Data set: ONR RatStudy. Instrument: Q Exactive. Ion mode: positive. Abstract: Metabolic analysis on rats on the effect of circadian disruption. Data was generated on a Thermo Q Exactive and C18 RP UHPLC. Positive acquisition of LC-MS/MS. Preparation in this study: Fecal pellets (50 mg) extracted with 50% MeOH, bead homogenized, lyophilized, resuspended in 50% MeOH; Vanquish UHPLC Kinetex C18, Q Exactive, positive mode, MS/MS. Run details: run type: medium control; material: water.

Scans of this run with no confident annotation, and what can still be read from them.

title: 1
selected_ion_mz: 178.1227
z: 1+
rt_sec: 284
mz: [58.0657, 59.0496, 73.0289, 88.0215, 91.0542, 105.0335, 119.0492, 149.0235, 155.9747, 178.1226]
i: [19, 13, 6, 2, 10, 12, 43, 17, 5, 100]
ann: ["C3H8N+ dimethyliminium", "C3H7O+", null, null, "C7H7+", "C7H5O+ benzoyl", "C8H7O+", null, null, "precursor"]
Result: Likely trimethyl(phenacyl)azanium, C[N+](C)(C)CC(=O)c1ccccc1 (C11H16NO, [M]+).
Candidates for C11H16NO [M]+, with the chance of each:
trimethyl(phenacyl)azanium, C[N+](C)(C)CC(=O)c1ccccc1 0.74
something else 0.26

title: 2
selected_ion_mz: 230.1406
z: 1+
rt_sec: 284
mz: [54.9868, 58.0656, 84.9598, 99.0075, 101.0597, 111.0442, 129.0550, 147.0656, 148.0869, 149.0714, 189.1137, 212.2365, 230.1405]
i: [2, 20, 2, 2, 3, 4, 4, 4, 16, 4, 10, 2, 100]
ann: [null, "C3H8N+", null, null, null, null, null, "C7H7N4+", "C8H10N3+", null, "C10H13N4+", null, "precursor"]
Result: Ion formula C12H16N5+; adduct and structure open. A better scan would help confirm this.

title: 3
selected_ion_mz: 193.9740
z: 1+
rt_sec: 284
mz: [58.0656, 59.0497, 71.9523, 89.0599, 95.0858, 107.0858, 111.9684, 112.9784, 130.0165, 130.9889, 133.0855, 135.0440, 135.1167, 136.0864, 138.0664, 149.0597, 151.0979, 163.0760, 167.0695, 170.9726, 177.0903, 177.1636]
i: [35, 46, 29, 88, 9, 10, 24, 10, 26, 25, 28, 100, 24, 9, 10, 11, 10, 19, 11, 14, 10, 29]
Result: Formula: undetermined. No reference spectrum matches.
